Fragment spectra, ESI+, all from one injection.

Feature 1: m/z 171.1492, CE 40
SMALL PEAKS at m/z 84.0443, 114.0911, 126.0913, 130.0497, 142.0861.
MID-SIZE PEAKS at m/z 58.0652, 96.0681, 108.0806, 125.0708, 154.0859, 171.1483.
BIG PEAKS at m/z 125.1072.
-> Ion C9H19N2O+, likely [M+H]+ of C9H18N2O; structure open. The spectrum may be mixed. RT 3.3 min.
Peak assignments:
  58.0652 C3H8N+ loss of C6H11NO
  108.0806 C7H10N+ loss of C2H9NO
  114.0911 C6H12NO+ loss of C3H7N
  125.1072 C7H13N2+ loss of C2H6O
  126.0913 C7H12NO+ loss of C2H7N
  171.1483 C9H19N2O+ precursor

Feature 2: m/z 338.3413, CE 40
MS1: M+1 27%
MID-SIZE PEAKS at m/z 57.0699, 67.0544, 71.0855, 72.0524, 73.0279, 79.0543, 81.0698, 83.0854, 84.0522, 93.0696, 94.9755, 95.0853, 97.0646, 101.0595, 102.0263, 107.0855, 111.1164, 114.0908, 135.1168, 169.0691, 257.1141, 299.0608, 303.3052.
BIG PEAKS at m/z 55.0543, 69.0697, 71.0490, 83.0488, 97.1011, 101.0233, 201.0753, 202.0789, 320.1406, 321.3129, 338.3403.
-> Ion formula probably C22H44NO+. RT 3.3 min.
Peak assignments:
  55.0543 C4H7+
  57.0699 C4H9+
  67.0544 C5H7+
  69.0697 C5H9+
  71.0490 C4H7O+
  71.0855 C5H11+
  79.0543 C6H7+
  81.0698 C6H9+
  83.0488 C5H7O+
  83.0854 C6H11+
  93.0696 C7H9+
  95.0853 C7H11+
  97.0646 C6H9O+
  97.1011 C7H13+
  107.0855 C8H11+
  111.1164 C8H15+
  114.0908 C6H12NO+
  135.1168 C10H15+
  303.3052 C22H39+ loss of H2O + NH3
  338.3403 C22H44NO+ precursor

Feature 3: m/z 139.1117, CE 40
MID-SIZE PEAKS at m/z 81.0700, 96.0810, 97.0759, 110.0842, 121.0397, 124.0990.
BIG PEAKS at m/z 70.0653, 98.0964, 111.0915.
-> By mass alone: 111.0915 C6H11N2+, 98.0964 C6H12N+, 97.0759 C5H9N2+, 96.0810 C6H10N+, 81.0700 C6H9+, 70.0653 C4H8N+. Commonly read as 70.0653 (proline immonium), though other structures fit. The spectrum may be mixed. RT 3.3 min.

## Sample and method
Instrument: Thermo Q Exactive HF-X Orbitrap
Run type: pooled QC
Method: data-dependent MS/MS, positive mode
Sample: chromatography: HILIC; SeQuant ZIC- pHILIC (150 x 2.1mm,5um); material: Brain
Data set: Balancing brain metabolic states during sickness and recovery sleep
